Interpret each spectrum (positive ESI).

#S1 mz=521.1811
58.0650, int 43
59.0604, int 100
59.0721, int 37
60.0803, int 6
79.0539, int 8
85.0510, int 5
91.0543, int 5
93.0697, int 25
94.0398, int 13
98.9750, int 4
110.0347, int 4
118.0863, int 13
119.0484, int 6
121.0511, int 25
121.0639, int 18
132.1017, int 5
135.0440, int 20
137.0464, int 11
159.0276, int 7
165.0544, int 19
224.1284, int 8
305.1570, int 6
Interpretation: Low-mass fragments fit 137.0464 C5H5N4O+, 118.0863 C5H12NO2+, 94.0398 C4H4N3+, 93.0697 C7H9+, 79.0539 C6H7+, 59.0604 C2H7N2+, 58.0650 C3H8N+. RT 237 s.

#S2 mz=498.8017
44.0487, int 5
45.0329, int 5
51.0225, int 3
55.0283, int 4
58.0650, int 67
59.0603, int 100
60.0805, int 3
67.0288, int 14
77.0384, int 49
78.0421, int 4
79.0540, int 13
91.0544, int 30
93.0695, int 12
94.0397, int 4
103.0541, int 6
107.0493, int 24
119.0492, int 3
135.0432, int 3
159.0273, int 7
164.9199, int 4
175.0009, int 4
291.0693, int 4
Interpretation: Low-mass fragments fit 107.0493 C7H7O+, 103.0541 C8H7+, 91.0544 C7H7+, 79.0540 C6H7+, 77.0384 C6H5+, 67.0288 C3H3N2+, 59.0603 C2H7N2+, 58.0650 C3H8N+. RT 237 s.

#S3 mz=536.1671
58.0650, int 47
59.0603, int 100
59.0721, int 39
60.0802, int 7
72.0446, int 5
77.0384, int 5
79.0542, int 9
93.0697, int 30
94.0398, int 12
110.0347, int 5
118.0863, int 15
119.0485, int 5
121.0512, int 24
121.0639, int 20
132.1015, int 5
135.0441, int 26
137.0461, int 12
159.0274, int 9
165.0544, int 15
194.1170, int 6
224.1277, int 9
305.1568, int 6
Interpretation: Low-mass fragments fit 137.0461 C5H5N4O+, 118.0863 C5H12NO2+, 110.0347 C4H4N3O+, 94.0398 C4H4N3+, 93.0697 C7H9+, 79.0542 C6H7+, 72.0446 C3H6NO+, 59.0603 C2H7N2+, 58.0650 C3H8N+. RT 238 s.

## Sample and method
Organism listed for the study: Water
Run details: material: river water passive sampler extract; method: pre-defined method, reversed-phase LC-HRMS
